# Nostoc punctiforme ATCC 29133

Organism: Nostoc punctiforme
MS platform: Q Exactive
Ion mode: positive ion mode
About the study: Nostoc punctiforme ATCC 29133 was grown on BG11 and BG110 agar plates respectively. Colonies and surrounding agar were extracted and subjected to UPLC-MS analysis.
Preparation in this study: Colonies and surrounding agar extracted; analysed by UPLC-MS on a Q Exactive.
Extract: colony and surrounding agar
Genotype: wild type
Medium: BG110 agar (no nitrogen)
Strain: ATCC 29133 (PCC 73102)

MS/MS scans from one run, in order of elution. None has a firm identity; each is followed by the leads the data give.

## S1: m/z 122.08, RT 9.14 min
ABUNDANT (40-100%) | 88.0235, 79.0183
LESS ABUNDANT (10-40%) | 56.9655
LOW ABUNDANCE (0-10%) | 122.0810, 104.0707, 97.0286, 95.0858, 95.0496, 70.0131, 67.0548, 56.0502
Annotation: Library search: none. No confident formula. By mass alone: 104.0707 C4H10NO2+.

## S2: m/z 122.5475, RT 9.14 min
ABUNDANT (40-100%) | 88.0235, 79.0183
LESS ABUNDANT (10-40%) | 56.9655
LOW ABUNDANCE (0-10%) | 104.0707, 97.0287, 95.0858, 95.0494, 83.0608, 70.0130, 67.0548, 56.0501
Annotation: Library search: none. No confident formula.

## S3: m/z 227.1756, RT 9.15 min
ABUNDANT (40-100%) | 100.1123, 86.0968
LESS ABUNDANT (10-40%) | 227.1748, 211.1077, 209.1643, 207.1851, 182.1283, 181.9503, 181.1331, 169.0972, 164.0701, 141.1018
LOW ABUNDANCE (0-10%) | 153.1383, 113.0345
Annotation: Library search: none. No confident formula. By mass alone: 113.0345 C4H5N2O2+, 100.1123 C6H14N+, 86.0968 C5H12N+. Commonly read as 86.0968 (leucine or isoleucine immonium), though other structures fit.

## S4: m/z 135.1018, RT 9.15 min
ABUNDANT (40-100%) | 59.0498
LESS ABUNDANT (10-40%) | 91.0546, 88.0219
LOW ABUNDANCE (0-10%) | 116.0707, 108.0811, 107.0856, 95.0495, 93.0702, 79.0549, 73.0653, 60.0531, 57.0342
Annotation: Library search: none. No confident formula. By mass alone: 73.0653 C4H9O+, 59.0498 C3H7O+.

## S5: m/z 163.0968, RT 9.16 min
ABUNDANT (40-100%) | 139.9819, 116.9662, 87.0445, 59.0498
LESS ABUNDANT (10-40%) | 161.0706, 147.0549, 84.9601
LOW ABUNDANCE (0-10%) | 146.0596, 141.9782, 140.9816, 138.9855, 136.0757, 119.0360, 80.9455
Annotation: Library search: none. No confident formula. By mass alone: 87.0445 C4H7O2+, 59.0498 C3H7O+.

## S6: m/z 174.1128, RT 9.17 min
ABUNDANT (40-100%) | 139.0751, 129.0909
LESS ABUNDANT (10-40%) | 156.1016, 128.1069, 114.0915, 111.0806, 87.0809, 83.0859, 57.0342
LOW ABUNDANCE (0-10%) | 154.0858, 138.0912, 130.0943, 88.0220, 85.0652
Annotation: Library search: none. No confident formula. By mass alone: 114.0915 C6H12NO+, 111.0806 C7H11O+, 87.0809 C5H11O+, 85.0652 C5H9O+, 83.0859 C6H11+, 57.0342 C3H5O+.

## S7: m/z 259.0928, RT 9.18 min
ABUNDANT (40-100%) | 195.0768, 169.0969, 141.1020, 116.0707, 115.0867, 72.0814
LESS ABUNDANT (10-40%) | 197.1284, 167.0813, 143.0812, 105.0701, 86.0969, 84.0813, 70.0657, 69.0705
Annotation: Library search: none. No confident formula. By mass alone: 143.0812 C6H11N2O2+, 116.0707 C5H10NO2+, 115.0867 C5H11N2O+, 105.0701 C8H9+, 86.0969 C5H12N+, 84.0813 C5H10N+, 72.0814 C4H10N+, 70.0657 C4H8N+, 69.0705 C5H9+. Commonly read as 86.0969 (leucine or isoleucine immonium), 70.0657 (proline immonium), though other structures fit.

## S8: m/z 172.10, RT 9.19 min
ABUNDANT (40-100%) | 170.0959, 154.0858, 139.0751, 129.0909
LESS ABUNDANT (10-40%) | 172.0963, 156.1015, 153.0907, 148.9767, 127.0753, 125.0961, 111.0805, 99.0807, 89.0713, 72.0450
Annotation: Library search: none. No confident formula.

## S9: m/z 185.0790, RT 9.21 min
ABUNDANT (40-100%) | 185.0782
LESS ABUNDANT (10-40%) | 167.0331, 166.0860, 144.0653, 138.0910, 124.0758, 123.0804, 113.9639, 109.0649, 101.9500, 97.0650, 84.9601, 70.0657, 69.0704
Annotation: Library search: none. No confident formula. By mass alone: 144.0653 C6H10NO3+, 109.0649 C7H9O+, 69.0704 C5H9+.

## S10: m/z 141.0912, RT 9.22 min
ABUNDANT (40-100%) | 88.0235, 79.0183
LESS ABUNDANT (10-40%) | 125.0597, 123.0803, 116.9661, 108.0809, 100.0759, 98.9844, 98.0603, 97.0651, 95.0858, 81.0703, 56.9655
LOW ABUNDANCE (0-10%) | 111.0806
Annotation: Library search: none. No confident formula. By mass alone: 111.0806 C7H11O+, 100.0759 C5H10NO+, 98.0603 C5H8NO+, 97.0651 C6H9O+, 95.0858 C7H11+, 81.0703 C6H9+.

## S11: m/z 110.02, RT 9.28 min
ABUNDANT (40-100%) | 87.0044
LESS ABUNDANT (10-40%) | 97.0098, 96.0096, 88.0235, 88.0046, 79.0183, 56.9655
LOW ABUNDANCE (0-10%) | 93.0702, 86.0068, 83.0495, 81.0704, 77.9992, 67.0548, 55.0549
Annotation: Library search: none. No confident formula.

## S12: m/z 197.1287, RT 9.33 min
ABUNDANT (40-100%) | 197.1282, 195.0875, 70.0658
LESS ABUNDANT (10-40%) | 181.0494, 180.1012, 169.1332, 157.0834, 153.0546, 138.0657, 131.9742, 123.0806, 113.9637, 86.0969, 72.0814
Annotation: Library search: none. No confident formula. By mass alone: 123.0806 C8H11O+, 86.0969 C5H12N+, 72.0814 C4H10N+, 70.0658 C4H8N+. Commonly read as 86.0969 (leucine or isoleucine immonium), 70.0658 (proline immonium), though other structures fit.

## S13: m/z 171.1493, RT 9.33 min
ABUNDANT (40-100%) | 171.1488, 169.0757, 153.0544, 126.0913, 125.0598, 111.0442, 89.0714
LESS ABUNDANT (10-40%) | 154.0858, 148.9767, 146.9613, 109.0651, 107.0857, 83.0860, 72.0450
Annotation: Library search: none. No confident formula. By mass alone: 89.0714 C3H9N2O+, 83.0860 C6H11+, 72.0450 C3H6NO+.

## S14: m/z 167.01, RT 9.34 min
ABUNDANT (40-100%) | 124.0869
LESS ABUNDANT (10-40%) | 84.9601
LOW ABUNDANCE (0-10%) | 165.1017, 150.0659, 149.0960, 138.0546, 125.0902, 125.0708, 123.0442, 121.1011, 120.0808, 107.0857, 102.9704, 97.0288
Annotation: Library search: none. No confident formula.

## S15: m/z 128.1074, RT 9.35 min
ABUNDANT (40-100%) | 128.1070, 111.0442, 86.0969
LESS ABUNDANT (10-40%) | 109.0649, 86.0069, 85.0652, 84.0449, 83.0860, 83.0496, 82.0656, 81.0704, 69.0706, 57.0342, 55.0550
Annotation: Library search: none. No confident formula. By mass alone: 86.0969 C5H12N+, 85.0652 C5H9O+, 84.0449 C4H6NO+, 83.0860 C6H11+, 83.0496 C5H7O+, 82.0656 C5H8N+, 81.0704 C6H9+, 69.0706 C5H9+, 57.0342 C3H5O+, 55.0550 C4H7+. Commonly read as 86.0969 (leucine or isoleucine immonium), though other structures fit.

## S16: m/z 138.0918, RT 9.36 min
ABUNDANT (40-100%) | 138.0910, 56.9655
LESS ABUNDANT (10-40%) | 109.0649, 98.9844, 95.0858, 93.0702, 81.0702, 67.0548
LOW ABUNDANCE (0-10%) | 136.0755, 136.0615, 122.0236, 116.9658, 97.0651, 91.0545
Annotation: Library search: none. No confident formula. By mass alone: 109.0649 C7H9O+, 97.0651 C6H9O+, 95.0858 C7H11+, 93.0702 C7H9+, 91.0545 C7H7+, 81.0702 C6H9+, 67.0548 C5H7+. Commonly read as 91.0545 (benzyl or tropylium), though other structures fit.

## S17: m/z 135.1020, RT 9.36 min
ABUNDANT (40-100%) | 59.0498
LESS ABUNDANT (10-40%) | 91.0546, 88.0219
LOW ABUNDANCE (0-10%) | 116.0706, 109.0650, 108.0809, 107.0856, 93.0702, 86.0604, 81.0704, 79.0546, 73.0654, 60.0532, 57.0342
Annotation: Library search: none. No confident formula. By mass alone: 73.0654 C4H9O+, 59.0498 C3H7O+.

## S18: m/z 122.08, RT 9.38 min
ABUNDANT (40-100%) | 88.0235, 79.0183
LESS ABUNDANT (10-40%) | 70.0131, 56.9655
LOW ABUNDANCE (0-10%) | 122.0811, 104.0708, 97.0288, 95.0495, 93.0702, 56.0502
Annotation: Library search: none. No confident formula. By mass alone: 104.0708 C4H10NO2+.

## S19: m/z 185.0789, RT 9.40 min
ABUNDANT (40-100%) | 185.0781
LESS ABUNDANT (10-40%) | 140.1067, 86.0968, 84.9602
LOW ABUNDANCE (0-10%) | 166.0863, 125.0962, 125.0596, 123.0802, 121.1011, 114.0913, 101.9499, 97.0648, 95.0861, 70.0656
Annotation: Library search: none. No confident formula. By mass alone: 97.0648 C6H9O+.

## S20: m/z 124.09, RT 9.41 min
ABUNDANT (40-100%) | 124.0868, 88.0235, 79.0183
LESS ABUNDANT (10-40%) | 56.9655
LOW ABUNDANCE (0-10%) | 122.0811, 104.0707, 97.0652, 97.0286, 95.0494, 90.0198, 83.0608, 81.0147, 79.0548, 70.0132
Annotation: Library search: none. No confident formula.

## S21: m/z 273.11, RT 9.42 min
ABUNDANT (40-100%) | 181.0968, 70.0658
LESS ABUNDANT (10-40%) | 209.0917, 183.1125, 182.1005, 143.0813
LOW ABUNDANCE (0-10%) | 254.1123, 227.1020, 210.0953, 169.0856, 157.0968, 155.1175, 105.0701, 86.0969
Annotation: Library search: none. No confident formula. By mass alone: 143.0813 C6H11N2O2+, 86.0969 C5H12N+, 70.0658 C4H8N+. Commonly read as 70.0658 (proline immonium), though other structures fit.

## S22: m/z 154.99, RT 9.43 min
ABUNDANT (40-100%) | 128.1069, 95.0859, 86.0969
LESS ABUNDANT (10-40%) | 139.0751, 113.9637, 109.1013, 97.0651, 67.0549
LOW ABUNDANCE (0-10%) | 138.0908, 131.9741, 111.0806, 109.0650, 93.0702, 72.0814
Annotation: Likely iron adduct ion: FeC4H7N2O+. This scan alone may not settle the call.

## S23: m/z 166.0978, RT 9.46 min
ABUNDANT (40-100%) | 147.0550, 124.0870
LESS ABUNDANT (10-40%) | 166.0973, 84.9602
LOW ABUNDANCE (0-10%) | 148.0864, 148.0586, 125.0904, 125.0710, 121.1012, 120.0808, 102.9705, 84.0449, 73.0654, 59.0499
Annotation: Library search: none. No confident formula. By mass alone: 124.0870 C6H10N3+, 120.0808 C8H10N+.

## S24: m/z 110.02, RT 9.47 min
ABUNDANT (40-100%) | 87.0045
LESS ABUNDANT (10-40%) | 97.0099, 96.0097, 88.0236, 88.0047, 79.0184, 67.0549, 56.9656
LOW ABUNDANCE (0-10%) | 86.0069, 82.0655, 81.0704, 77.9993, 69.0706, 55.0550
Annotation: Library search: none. No confident formula.

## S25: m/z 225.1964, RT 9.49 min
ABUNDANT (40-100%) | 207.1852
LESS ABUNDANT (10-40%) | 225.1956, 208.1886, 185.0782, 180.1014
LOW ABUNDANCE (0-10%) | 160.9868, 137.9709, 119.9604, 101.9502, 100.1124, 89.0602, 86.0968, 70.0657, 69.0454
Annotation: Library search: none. No confident formula.

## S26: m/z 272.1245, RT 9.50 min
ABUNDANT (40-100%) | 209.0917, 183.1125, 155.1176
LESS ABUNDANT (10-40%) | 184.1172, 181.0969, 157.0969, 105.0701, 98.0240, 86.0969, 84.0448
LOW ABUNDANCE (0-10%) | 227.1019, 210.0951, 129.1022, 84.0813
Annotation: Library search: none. No confident formula. By mass alone: 105.0701 C8H9+, 98.0240 C4H4NO2+, 86.0969 C5H12N+, 84.0813 C5H10N+, 84.0448 C4H6NO+. Commonly read as 86.0969 (leucine or isoleucine immonium), 84.0448 (glutamate or glutamine fragment), though other structures fit.

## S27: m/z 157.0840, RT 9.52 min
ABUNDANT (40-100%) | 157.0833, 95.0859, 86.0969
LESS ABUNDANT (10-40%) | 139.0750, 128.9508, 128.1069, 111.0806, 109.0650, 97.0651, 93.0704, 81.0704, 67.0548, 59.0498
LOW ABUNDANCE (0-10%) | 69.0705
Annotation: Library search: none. No confident formula. By mass alone: 59.0498 C3H7O+.

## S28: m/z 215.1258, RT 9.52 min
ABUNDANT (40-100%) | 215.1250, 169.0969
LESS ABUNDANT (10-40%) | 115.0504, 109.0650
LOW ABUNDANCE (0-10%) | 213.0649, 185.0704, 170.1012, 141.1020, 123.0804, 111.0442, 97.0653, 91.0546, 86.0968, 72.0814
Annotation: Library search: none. No confident formula. By mass alone: 86.0968 C5H12N+, 72.0814 C4H10N+.

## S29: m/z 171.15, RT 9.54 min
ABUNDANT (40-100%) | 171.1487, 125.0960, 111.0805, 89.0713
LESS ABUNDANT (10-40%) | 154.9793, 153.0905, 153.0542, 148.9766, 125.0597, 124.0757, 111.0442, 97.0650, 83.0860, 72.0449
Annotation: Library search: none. No confident formula. By mass alone: 111.0805 C7H11O+, 97.0650 C6H9O+, 89.0713 C3H9N2O+, 83.0860 C6H11+, 72.0449 C3H6NO+.
